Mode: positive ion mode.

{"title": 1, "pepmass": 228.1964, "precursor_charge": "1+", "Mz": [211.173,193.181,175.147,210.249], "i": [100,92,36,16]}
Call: The ion is C13H26NO2+. This scan alone may not settle the call. Observed at 613 s.

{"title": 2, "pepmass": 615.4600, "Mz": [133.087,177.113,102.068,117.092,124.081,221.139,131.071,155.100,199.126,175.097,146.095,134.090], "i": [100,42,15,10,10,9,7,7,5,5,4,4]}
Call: Fragments with one fitting formula: 133.087 C6H13O3+, 131.071 C6H11O3+, 117.092 C6H13O2+. Often a marker: 133.087 (polyethylene glycol unit); isomers are possible. Formula candidates: C33H63N2O8+ 0.24. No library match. Observed at 617 s.

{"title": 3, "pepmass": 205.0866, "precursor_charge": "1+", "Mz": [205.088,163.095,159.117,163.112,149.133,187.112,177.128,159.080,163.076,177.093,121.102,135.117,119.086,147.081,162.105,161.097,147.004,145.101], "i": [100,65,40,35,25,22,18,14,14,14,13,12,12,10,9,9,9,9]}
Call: Tentative composition C12H13O3+. This scan alone may not settle the call. Observed at 618 s.

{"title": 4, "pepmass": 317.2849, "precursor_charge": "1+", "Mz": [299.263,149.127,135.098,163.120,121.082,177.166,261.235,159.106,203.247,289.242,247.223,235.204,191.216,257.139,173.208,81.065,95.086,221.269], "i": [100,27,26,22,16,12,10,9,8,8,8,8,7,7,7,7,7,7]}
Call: Tentative composition C22H37O+. This scan alone may not settle the call. Some main peaks are unassigned, so the spectrum may be mixed. Observed at 627 s.

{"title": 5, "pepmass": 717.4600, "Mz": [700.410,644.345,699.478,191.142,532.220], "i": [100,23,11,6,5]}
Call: Tentative composition C42H61N4O6+. This scan alone may not settle the call. Some main peaks are unassigned, so the spectrum may be mixed. Observed at 630 s.

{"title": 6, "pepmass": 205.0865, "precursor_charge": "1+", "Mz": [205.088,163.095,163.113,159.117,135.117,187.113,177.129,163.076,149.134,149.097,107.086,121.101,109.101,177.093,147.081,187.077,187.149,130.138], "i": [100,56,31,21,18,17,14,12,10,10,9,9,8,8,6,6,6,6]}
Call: Tentative composition C12H13O3+. This scan alone may not settle the call. Observed at 639 s.

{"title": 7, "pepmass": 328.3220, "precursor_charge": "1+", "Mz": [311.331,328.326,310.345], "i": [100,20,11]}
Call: Tentative composition C20H42NO2+. Some main peaks are unassigned, so the spectrum may be mixed. Observed at 642 s.

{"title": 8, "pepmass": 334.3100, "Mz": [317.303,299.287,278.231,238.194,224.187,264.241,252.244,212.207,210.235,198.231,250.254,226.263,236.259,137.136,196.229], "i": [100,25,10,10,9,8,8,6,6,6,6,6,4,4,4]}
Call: Tentative composition C22H40NO+. This scan alone may not settle the call. Some main peaks are unassigned, so the spectrum may be mixed. Observed at 648 s.

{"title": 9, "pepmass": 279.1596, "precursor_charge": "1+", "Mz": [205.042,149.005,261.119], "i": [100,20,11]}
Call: The ion is C16H23O4+. This scan alone may not settle the call. Some main peaks are unassigned, so the spectrum may be mixed. Observed at 652 s.

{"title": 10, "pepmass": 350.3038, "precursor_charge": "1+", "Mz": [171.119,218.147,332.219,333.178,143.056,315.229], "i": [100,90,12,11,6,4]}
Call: Tentative composition C20H41NNaO2+. Another ion of the same compound would help confirm this. Observed at 655 s.

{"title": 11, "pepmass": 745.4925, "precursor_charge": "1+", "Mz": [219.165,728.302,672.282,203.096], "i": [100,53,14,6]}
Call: Tentative composition C44H65N4O6+. Another ion of the same compound would help confirm this. Some main peaks are unassigned, so the spectrum may be mixed. Observed at 664 s.

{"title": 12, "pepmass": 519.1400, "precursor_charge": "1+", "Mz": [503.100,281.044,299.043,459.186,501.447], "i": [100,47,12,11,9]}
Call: Reads as siloxane background ion. This scan alone may not settle the call. Estimated probability 0.93. Observed at 667 s.

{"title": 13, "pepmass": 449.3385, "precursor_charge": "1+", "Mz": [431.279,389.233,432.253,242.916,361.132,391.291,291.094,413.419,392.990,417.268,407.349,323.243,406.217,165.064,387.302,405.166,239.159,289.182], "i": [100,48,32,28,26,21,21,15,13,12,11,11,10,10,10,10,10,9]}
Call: Tentative composition C26H45N2O4+. This scan alone may not settle the call. Observed at 670 s.

{"title": 14, "pepmass": 501.3142, "precursor_charge": "1+", "Mz": [389.189,445.252,333.127,501.317], "i": [100,40,10,7], "ann": ["C22H30O4P+","C26H38O4P+ (C4H8 lost)","C18H22O4P+","C30H46O4P+ precursor"]}
Call: C30H46O4P+; most likely C30H45O4P as [M+H]+. No structure assigned. Estimated probability 0.78. Observed at 675 s.
Chance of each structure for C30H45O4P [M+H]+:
22% CC1c2cc(C(C)(C)C)cc(C(C)(C)C)c2OP(=O)(O)Oc2c1cc(C(C)(C)C)cc2C(C)(C)C
6% Cc1c(C(C)(C)C)cc(C(C)(C)C)c2c1-c1c(C)c(C(C)(C)C)cc(C(C)(C)C)c1OP(=O)(O)O2
4% CC(C)(C)c1cc2c(c(C(C)(C)C)c1)OP(=O)(O)Oc1c(cc(C(C)(C)C)cc1C(C)(C)C)CC2
68% not listed

{"title": 15, "pepmass": 518.3406, "precursor_charge": "1+", "Mz": [389.189,445.252,501.314,333.126,354.086,388.975,136.163,121.852,432.134,310.924,401.322,441.008,156.910], "i": [100,81,42,8,7,7,7,6,6,6,6,5,5], "ann": ["C22H30O4P+","C26H38O4P+ (C4H11N lost)","C30H46O4P+ (NH3 lost)","C18H22O4P+","","","","","","","","",""]}
Call: Tentative composition C30H49NO4P+. Another ion of the same compound would help confirm this. Estimated probability 0.72. Observed at 679 s.

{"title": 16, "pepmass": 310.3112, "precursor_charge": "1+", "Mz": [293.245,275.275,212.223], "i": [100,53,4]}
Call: Tentative composition C20H40NO+. Some main peaks are unassigned, so the spectrum may be mixed. Observed at 691 s.

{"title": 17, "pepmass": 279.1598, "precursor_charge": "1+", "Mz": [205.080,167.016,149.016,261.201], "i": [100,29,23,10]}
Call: The ion is C16H23O4+. This scan alone may not settle the call. Some main peaks are unassigned, so the spectrum may be mixed. Observed at 693 s.

{"title": 18, "pepmass": 359.3165, "precursor_charge": "1+", "Mz": [341.307,95.086,109.102,267.269,285.279,125.103,341.683,107.882], "i": [100,81,38,30,28,27,25,23], "ann": ["C21H41O3+ (H2O lost)","C7H11+","C8H13+","C18H35O+ (C3H8O3 lost)","C18H37O2+ (C3H6O2 lost)","","",""]}
Call: Probably MG 18:0, C21H42O4, as [M+H]+. Estimated probability 0.79. Observed at 698 s.

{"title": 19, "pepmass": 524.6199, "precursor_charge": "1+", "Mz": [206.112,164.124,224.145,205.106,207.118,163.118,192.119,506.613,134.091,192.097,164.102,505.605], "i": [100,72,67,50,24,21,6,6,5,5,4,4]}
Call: Reads as inorganic or metal-containing ion. This scan alone may not settle the call. Estimated probability 0.78. Observed at 703 s.

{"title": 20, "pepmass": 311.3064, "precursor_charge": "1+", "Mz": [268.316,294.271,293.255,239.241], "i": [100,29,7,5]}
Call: Tentative composition C19H39N2O+. This scan alone may not settle the call. Some main peaks are unassigned, so the spectrum may be mixed. Observed at 713 s.

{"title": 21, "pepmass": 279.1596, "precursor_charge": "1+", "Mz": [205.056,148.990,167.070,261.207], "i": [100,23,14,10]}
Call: The ion is C16H23O4+. This scan alone may not settle the call. Some main peaks are unassigned, so the spectrum may be mixed. Observed at 715 s.

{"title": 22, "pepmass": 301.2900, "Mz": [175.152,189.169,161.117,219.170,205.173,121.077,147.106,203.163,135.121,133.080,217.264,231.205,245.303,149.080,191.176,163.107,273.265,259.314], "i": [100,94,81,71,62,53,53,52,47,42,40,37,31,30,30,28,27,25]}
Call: The ion is C22H37+. This scan alone may not settle the call. Observed at 716 s.

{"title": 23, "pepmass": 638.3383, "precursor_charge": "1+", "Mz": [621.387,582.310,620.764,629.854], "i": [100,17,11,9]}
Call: Tentative composition C33H54NO7P2+. Another ion of the same compound would help confirm this. Some main peaks are unassigned, so the spectrum may be mixed. Observed at 721 s.

{"title": 24, "pepmass": 457.2879, "precursor_charge": "1+", "Mz": [401.226,345.163,457.289], "i": [100,55,42], "ann": ["C24H34O3P+ (C4H8 lost)","C20H26O3P+","C28H42O3P+ precursor"]}
Call: C28H42O3P+; most likely C28H41O3P as [M+H]+. No structure assigned. Estimated probability 0.71. Observed at 734 s.
Chance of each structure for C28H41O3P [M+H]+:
27% CC(C)(C)c1cc(C(C)(C)C)c2op(O)oc3c(C(C)(C)C)cc(C(C)(C)C)cc3c2c1
73% not listed

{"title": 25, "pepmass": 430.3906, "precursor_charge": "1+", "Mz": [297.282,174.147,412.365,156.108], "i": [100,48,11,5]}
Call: Tentative composition C25H52NO4+. This scan alone may not settle the call. Observed at 741 s.

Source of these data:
Instrument: LTQ Velos ETD
Study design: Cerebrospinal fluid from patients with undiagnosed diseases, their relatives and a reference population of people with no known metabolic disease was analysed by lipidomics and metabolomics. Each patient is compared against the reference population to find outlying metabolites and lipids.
Run type: pooled QC
Method: LC-MS/MS lipidomics, positive mode
Study: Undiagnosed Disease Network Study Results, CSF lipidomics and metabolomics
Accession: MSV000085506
